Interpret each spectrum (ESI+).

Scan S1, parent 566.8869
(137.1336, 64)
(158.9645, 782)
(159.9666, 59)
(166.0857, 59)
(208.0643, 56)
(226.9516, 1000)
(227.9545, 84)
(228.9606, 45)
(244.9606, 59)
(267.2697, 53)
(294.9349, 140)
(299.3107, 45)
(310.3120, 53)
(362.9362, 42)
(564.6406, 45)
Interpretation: Reads as inorganic or metal-containing ion. Estimated probability 0.80. Observed at 2284 s.

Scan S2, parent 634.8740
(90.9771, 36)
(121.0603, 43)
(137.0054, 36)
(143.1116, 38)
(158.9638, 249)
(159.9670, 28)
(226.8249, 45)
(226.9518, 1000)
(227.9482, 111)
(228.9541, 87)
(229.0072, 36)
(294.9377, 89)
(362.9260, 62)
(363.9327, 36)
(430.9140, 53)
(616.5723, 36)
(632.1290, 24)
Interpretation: Reads as inorganic or metal-containing ion. Estimated probability 0.80. Observed at 2283 s.

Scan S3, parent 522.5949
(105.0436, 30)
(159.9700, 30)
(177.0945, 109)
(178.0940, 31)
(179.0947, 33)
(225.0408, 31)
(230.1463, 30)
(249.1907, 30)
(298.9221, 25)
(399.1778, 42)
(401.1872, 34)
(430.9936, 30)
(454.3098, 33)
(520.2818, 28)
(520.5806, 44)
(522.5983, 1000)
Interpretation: Ion formula probably C36H76N+. This scan alone may not settle the call. Observed at 2284 s.

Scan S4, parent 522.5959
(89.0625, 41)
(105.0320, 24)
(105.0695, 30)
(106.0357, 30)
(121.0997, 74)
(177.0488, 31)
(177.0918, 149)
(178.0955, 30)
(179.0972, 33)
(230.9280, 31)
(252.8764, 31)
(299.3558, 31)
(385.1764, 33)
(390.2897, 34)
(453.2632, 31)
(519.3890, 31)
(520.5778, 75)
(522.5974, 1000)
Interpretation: Ion formula probably C36H76N+. This scan alone may not settle the call. Observed at 2283 s.

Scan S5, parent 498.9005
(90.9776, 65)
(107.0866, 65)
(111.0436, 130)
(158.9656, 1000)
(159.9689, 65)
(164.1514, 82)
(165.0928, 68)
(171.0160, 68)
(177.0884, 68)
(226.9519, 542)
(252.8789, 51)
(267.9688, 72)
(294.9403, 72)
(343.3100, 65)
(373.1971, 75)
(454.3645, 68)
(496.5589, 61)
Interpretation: Reads as inorganic or metal-containing ion. This scan alone may not settle the call. Estimated probability 0.67. Observed at 2283 s.

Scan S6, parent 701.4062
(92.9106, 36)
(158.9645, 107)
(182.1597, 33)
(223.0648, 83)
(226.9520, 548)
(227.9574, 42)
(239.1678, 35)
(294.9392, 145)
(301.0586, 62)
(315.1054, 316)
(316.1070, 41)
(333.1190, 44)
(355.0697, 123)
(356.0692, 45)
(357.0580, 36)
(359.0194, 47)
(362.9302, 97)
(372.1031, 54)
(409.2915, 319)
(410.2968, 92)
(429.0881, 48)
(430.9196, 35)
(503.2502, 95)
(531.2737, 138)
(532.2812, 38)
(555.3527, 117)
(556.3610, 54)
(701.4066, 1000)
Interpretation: Ion formula C34H62NaO13+; adduct and structure open. Observed at 2282 s.

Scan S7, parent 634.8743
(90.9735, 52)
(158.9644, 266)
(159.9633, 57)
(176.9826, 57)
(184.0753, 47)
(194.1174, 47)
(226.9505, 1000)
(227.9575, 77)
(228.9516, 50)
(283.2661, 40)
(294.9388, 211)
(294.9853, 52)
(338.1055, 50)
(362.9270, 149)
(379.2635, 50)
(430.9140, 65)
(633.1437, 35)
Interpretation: Reads as inorganic or metal-containing ion. Estimated probability 0.80. Observed at 2281 s.

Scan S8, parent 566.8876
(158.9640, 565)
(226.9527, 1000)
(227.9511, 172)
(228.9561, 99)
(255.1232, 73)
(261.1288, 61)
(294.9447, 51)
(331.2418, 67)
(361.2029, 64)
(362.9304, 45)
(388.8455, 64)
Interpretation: Reads as inorganic or metal-containing ion. Estimated probability 0.80. Observed at 2283 s.

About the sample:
Sample origin: Pseudomonas aeruginosa
MS platform: maXis
Preparation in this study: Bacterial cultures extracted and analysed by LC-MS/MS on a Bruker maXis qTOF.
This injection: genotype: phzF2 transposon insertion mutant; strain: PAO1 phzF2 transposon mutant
Dataset: Paeruginosa PAO1 - PhzF2 metabolomics
Repository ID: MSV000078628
